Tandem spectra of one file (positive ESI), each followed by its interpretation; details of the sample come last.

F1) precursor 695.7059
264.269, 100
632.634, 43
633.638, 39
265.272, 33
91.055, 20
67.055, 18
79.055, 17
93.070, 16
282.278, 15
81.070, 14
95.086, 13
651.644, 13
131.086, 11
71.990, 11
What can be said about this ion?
By mass alone: 131.086 C10H11+, 95.086 C7H11+, 93.070 C7H9+, 91.055 C7H7+, 81.070 C6H9+, 79.055 C6H7+, 67.055 C5H7+. Commonly read as 91.055 (benzyl or tropylium), though other structures fit. Formula: undetermined. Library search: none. Retention 21.2 min.

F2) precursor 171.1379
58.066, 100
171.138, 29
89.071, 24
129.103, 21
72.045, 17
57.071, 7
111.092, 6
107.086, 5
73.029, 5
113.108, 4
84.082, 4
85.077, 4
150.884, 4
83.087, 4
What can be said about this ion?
By mass alone: 129.103 C6H13N2O+, 111.092 C6H11N2+, 57.071 C4H9+. Formula: undetermined. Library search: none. Retention 21.2 min.

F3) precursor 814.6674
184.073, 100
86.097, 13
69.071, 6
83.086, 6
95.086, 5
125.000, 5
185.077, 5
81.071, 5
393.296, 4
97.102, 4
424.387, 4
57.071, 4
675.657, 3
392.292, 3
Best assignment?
Ion formula probably C47H93NO7P+. Likely class: Glycerophospholipids. Retention 21.2 min.
Annotated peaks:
- m/z 69.071 C5H9+
- m/z 81.071 C6H9+
- m/z 83.086 C6H11+
- m/z 86.097 C5H12N+
- m/z 95.086 C7H11+
- m/z 97.102 C7H13+
- m/z 125.000 C2H6O4P+

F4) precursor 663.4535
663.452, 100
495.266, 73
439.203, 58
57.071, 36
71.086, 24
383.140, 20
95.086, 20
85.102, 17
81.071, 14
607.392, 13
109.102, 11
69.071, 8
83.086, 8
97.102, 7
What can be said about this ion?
Precursor loses C4H8 to 607.392. By mass alone: 109.102 C8H13+, 97.102 C7H13+, 95.086 C7H11+, 85.102 C6H13+, 83.086 C6H11+, 81.071 C6H9+, 71.086 C5H11+, 69.071 C5H9+. Formula: undetermined. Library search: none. Retention 21.2 min.

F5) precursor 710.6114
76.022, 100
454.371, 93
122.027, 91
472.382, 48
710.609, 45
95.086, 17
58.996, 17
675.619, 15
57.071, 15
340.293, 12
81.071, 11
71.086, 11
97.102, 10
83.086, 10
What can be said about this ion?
By mass alone: 97.102 C7H13+, 95.086 C7H11+, 83.086 C6H11+, 81.071 C6H9+, 71.086 C5H11+, 57.071 C4H9+. Formula: undetermined. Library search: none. Retention 21.2 min.

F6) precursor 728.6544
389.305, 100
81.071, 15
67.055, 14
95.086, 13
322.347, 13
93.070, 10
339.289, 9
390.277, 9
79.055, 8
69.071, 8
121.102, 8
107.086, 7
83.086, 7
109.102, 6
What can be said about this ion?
By mass alone: 121.102 C9H13+, 109.102 C8H13+, 107.086 C8H11+, 95.086 C7H11+, 93.070 C7H9+, 83.086 C6H11+, 81.071 C6H9+, 79.055 C6H7+, 69.071 C5H9+, 67.055 C5H7+. Formula: undetermined. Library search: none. Retention 21.2 min.

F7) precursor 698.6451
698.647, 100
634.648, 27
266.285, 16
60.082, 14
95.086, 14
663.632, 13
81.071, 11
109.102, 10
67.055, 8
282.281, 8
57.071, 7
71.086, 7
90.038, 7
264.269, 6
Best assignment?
By mass alone: 109.102 C8H13+, 95.086 C7H11+, 81.071 C6H9+, 71.086 C5H11+, 67.055 C5H7+, 60.082 C3H10N+. Formula: undetermined. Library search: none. Retention 21.2 min.

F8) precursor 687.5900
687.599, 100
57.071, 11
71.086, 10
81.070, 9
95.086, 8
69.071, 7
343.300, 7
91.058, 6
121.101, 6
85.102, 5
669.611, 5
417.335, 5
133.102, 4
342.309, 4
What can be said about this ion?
By mass alone: 133.102 C10H13+, 121.101 C9H13+, 95.086 C7H11+, 85.102 C6H13+, 81.070 C6H9+, 71.086 C5H11+, 69.071 C5H9+, 57.071 C4H9+. Tentative formulas, best first: C44H79O5+ 0.27; C42H80NaO5+ 0.08. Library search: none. Retention 21.2 min.

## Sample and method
Organism: Mus musculus
Mass spectrometer: Q Exactive
Preparation in this study: Mouse whole brain chloroform lipid extract diluted 3x; reverse phase LC, Q Exactive, positive electrospray, MS/MS with inclusion list at several collision energies.
Genotype: wild type
Material: whole brain
Extract: chloroform lipid extract, 3x diluted
Method: reverse phase LC, Q Exactive, positive mode
Project: MetaboLights MTBLS378 - GNPS FDR-controlled metabolite annotation for high-resolution imaging mass spectrometry imaging MS (LC-MS assay)
